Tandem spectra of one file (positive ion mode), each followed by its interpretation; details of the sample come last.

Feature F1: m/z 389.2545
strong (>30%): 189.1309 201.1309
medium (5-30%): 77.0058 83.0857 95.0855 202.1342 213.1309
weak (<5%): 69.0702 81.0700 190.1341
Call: Small ions: 95.0855 C7H11+, 83.0857 C6H11+. RT 189 s.

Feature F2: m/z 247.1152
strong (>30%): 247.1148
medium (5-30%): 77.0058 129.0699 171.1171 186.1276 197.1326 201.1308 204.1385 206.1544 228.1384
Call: Small ions: 171.1171 C13H15+, 129.0699 C10H9+. RT 189 s.

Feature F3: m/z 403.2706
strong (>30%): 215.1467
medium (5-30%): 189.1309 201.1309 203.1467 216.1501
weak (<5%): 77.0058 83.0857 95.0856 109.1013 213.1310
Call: Formula candidates: C22H43O2S2+ (score 0.09, explains 83%). RT 189 s.

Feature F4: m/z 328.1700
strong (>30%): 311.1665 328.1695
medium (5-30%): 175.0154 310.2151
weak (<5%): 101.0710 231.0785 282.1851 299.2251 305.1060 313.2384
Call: Formula candidates: C23H22NO+ (score 0.26, explains 30%). Small ions: 101.0710 C4H9N2O+. RT 190 s.

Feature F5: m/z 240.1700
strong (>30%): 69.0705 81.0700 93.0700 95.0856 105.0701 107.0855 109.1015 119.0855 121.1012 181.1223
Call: Formula candidates: C12H22N3O2+ (score 0.10, explains 86%). Small ions: 121.1012 C9H13+, 119.0855 C9H11+, 109.1015 C8H13+, 107.0855 C8H11+, 105.0701 C8H9+, 95.0856 C7H11+, 93.0700 C7H9+, 81.0700 C6H9+. RT 190 s.

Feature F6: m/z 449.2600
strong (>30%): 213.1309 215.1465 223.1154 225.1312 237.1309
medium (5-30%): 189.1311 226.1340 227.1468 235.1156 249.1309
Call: The ion at 225.1312 would be the monomer if this is a proton-bound dimer. RT 188 s.

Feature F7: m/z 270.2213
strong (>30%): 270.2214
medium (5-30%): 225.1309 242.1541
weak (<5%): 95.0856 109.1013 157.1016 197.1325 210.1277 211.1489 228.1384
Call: Ion formula C19H28N+; adduct and structure open. This scan alone may not settle the call. RT 188 s.

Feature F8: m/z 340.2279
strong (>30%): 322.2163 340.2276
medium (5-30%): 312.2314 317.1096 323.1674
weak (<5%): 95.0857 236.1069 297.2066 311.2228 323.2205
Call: Ion formula probably C22H30NO2+. RT 190 s.
Assigned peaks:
340.2276 = C22H30NO2+ precursor
322.2163 = C22H28NO+ (H2O lost)
312.2314 = C21H30NO+ (CO lost)
95.0857 = C7H11+

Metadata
Source given for the study: environmental samples
MS platform: Q Exactive
Preparation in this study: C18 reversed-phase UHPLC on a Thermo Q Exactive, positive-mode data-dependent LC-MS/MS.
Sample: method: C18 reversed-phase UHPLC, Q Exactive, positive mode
Title: EMP 500 Metabolomics
Accession: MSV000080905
